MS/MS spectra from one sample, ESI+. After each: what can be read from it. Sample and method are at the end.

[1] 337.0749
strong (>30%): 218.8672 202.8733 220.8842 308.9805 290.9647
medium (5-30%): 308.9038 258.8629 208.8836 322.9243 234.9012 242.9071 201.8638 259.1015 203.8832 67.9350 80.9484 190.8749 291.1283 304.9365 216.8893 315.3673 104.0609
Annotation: Likely iron adduct ion: Fe2C9H27N3O3+. The spectrum may be mixed. It comes off at 878 s. Energy setting: 32.

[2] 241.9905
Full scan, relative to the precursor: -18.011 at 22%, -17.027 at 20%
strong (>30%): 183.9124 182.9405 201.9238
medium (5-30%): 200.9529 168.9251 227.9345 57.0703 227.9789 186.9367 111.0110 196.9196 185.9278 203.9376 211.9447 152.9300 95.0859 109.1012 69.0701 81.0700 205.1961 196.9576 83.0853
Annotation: Likely inorganic or metal-containing ion. It comes off at 878 s. Energy setting: 32.

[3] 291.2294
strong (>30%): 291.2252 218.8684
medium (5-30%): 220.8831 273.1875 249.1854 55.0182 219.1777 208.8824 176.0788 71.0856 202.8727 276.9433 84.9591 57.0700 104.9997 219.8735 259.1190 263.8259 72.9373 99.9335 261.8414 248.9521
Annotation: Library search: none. No formula scored well. By mass alone: 71.0856 C5H11+, 57.0700 C4H9+, 55.0182 C3H3O+. The spectrum may be mixed. It comes off at 878 s. Energy setting: 32.

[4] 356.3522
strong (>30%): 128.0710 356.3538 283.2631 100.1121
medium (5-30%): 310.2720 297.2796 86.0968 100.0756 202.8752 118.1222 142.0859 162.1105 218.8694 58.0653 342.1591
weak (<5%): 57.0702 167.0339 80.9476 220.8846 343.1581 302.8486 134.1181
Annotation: C22H46NO2+; most likely C22H45NO2 as [M+H]+. No structure assigned. Class: Fatty Acyls. The spectrum may be mixed. It comes off at 878 s. Energy setting: 32.
Assigned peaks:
- 57.0702 C4H9+
- 58.0653 C3H8N+
- 86.0968 C5H12N+
- 100.0756 C5H10NO+
- 100.1121 C6H14N+
- 118.1222 C6H16NO+
- 283.2631 C18H35O2+ (C4H11N lost)
- 297.2796 C19H37O2+ (C3H9N lost)
- 356.3538 precursor
Chance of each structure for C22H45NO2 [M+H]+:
- 41% 2-(diethylamino)ethyl hexadecanoate, CCCCCCCCCCCCCCCC(=O)OCCN(CC)CC
- 4% N-(6-hydroxyhexyl)hexadecanamide, CCCCCCCCCCCCCCCC(=O)NCCCCCCO
- 55% none of these

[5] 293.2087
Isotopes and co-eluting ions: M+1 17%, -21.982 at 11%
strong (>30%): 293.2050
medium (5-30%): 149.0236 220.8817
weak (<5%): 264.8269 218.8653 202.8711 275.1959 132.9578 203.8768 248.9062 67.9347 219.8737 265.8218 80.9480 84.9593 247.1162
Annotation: Likely inorganic or metal-containing ion. It comes off at 878 s. Energy setting: 32.

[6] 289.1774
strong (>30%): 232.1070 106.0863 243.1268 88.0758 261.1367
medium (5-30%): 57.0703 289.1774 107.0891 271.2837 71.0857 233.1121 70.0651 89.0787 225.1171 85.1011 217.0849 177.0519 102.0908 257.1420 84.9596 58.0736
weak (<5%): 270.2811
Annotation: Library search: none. No formula scored well. By mass alone: 106.0863 C4H12NO2+, 88.0758 C4H10NO+, 85.1011 C6H13+, 71.0857 C5H11+, 70.0651 C4H8N+, 57.0703 C4H9+. The spectrum may be mixed. It comes off at 878 s. Energy setting: 32.

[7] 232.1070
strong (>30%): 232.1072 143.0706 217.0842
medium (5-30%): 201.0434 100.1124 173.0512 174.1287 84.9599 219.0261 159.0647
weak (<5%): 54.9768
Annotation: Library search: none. No formula scored well. By mass alone: 100.1124 C6H14N+. It comes off at 878 s. Energy setting: 32.

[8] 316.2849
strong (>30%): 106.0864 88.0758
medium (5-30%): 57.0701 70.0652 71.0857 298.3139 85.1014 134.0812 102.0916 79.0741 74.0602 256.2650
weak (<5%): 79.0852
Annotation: C18H38NO3+; most likely C18H37NO3 as [M+H]+. No structure assigned. The spectrum may be mixed. It comes off at 879 s. Energy setting: 32.
Assigned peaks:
- 57.0701 C4H9+
- 70.0652 C4H8N+
- 71.0857 C5H11+
- 74.0602 C3H8NO+
- 85.1014 C6H13+
- 88.0758 C4H10NO+
- 102.0916 C5H12NO+
- 106.0864 C4H12NO2+
- 134.0812 C5H12NO3+ (C13H26 lost)
Chance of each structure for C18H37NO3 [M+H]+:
- 25% N,N-bis(2-hydroxyethyl)tetradecanamide, CCCCCCCCCCCCCC(=O)N(CCO)CCO
- 75% none of these

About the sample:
Source: Homo sapiens
Instrument: Thermo Q Exactive HF-X Orbitrap
Sample: birth outcome: Not-live birth; material: seminal plasma; clinical group: low semen quality; chromatography: Reversed phase; Acquity UPLC HSS T3 C18 (100 x 2.1mm, 1.8um); seminal quality: LSQ
Data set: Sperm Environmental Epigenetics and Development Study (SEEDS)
